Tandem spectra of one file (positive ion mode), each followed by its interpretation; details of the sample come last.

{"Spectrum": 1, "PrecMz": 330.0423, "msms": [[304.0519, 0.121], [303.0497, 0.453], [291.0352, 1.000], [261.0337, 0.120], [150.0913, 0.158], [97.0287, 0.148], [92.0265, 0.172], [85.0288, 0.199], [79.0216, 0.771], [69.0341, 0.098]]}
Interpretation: By mass alone: 97.0287 C5H5O2+, 85.0288 C4H5O2+.

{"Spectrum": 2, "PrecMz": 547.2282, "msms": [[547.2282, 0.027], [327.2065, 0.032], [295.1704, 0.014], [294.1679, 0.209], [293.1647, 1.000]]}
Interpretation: Ion formula probably C27H35N2O10+. A better scan would help confirm this.
Peaks: m/z 547.2282 precursor | m/z 293.1647 C19H21N2O+

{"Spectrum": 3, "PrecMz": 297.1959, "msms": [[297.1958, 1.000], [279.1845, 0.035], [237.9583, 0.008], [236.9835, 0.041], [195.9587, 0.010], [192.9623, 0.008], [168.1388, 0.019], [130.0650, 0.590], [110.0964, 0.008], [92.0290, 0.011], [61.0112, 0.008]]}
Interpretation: Likely formula C19H24N2O ([M+H]+, ion C19H25N2O+).
Peaks: m/z 297.1958 precursor | m/z 130.0650 C9H8N+
Structure candidates for C19H24N2O [M+H]+, most likely first: 0.28 Cinchotine, CCC1CN2CCC1CC2C(O)c1ccnc2ccccc12 | 0.04 CCC1CN(C)CC2Cc3c([nH]c4ccccc34)C(=O)CC12 | 0.03 OC12CCCCC1CN(Cc1ccnc3ccccc13)CC2 | 0.65 none of these

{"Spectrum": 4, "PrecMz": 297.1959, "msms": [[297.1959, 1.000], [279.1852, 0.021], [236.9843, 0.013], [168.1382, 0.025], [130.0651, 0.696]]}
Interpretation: Likely formula C19H24N2O ([M+H]+, ion C19H25N2O+).
Peaks: m/z 297.1959 precursor | m/z 130.0651 C9H8N+
Structure candidates for C19H24N2O [M+H]+, most likely first: 0.28 Cinchotine, CCC1CN2CCC1CC2C(O)c1ccnc2ccccc12 | 0.04 CCC1CN(C)CC2Cc3c([nH]c4ccccc34)C(=O)CC12 | 0.03 OC12CCCCC1CN(Cc1ccnc3ccccc13)CC2 | 0.65 none of these

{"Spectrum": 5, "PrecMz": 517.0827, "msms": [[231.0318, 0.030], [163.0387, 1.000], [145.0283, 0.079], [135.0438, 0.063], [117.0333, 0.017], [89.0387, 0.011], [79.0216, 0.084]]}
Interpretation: Tentative formulas, best first: C21H25O11S2+ (score 0.12, explains 100%).

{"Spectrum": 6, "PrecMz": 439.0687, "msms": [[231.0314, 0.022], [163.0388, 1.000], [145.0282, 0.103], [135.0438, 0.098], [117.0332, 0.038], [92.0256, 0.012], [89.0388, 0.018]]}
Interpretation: Tentative formulas, best first: C22H16ClN2O6+ (score 0.34, explains 100%).

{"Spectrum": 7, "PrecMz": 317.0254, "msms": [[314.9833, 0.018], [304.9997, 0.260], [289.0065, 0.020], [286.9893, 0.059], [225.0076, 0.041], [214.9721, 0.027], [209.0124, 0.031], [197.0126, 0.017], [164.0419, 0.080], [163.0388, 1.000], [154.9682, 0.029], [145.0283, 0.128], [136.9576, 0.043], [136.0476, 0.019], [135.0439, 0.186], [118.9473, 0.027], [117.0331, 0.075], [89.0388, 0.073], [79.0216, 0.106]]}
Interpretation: Tentative formulas, best first: C11H13N2O5S2+ (score 0.15, explains 55%). By mass alone: 117.0331 C8H5O+, 89.0388 C7H5+.

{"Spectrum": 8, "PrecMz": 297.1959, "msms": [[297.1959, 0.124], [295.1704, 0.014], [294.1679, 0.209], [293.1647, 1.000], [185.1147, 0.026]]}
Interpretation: Ion formula probably C19H25N2O+. Much of the strong signal is not assigned to this ion.

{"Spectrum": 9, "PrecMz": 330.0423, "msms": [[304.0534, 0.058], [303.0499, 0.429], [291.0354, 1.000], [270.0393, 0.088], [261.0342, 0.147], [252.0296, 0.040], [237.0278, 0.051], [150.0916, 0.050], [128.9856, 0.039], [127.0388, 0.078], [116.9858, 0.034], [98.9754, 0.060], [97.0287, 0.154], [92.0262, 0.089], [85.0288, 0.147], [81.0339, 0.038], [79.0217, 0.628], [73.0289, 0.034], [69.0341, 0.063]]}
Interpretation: By mass alone: 127.0388 C6H7O3+, 97.0287 C5H5O2+, 85.0288 C4H5O2+.

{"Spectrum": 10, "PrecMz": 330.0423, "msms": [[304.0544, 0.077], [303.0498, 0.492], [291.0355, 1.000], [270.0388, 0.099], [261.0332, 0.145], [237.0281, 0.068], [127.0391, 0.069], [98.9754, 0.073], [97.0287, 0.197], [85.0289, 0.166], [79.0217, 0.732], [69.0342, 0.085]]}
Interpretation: By mass alone: 127.0391 C6H7O3+, 97.0287 C5H5O2+, 85.0289 C4H5O2+.

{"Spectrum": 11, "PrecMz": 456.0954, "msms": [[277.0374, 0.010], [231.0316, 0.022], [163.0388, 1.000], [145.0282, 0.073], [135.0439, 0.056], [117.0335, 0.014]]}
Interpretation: Tentative formulas, best first: C19H22NO10S+ (score 0.85, explains 100%); C22H19ClN3O6+ (score 0.13, explains 100%). If right, neutral C19H18O10S, [M+NH4]+. Assuming C19H22NO10S+: main product ions: 163.0388 C9H7O3+, 145.0282 C9H5O2+, 135.0439 C8H7O2+.

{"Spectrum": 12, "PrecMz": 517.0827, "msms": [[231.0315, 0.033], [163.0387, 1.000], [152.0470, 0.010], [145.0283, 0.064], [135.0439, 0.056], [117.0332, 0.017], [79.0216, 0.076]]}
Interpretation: Tentative formulas, best first: C21H25O11S2+ (score 0.15, explains 100%).

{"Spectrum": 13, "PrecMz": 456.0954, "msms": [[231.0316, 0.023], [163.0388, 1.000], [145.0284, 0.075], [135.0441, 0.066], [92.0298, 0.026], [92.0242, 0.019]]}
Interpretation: Tentative formulas, best first: C22H19ClN3O6+ (score 0.36, explains 92%).

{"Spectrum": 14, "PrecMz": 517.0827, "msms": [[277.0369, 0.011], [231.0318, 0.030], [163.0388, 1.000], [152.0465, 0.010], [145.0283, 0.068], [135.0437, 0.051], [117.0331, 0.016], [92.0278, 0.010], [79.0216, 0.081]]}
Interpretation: Tentative formulas, best first: C21H25O11S2+ (score 0.14, explains 96%).

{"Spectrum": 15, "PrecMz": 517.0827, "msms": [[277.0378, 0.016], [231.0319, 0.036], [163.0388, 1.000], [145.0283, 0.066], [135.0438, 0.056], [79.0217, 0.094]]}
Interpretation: Tentative formulas, best first: C21H25O11S2+ (score 0.11, explains 100%).

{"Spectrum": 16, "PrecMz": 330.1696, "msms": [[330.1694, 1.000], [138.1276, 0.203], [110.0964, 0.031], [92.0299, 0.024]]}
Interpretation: The ion is C19H24NO4+. A better scan would help confirm this.
Peaks: m/z 330.1694 precursor | m/z 138.1276 C9H16N+ | m/z 110.0964 C7H12N+

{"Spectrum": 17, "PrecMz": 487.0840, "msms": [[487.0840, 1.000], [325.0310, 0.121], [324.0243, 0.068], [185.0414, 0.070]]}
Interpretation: [M+Na]+ of C21H20O12; a weak lead is Hyperoside, O=c1c(OC2OC(CO)C(O)C(O)C2O)c(-c2ccc(O)c(O)c2)oc2cc(O)cc(O)c12 or something close to it.
Peaks: m/z 487.0840 precursor | m/z 325.0310 C15H10NaO7+ | m/z 324.0243 C15H9NaO7+• | m/z 185.0414 C6H10NaO5+
Structure candidates for C21H20O12 [M+Na]+, most likely first: 0.65 Hyperoside, O=c1c(OC2OC(CO)C(O)C(O)C2O)c(-c2ccc(O)c(O)c2)oc2cc(O)cc(O)c12 | 0.08 Isoquercitroside, O=c1c(OC2OC(C(O)CO)C(O)C2O)c(-c2ccc(O)c(O)c2)oc2cc(O)cc(O)c12 | 0.27 none of these

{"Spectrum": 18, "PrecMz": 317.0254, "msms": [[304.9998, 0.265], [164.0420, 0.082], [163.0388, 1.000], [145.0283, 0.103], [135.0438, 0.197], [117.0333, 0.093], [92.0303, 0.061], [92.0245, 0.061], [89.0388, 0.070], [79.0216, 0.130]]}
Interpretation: Tentative formulas, best first: C11H13N2O5S2+ (score 0.14, explains 68%). By mass alone: 92.0245 C4H2N3+, 89.0388 C7H5+.

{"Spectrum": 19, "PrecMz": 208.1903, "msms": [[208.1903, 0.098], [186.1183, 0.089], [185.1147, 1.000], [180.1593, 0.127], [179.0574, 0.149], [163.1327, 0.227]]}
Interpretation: Neutral losses: C2H4 to 180.1593, C2H7N to 163.1327. By mass alone: 163.1327 C8H19O3+.
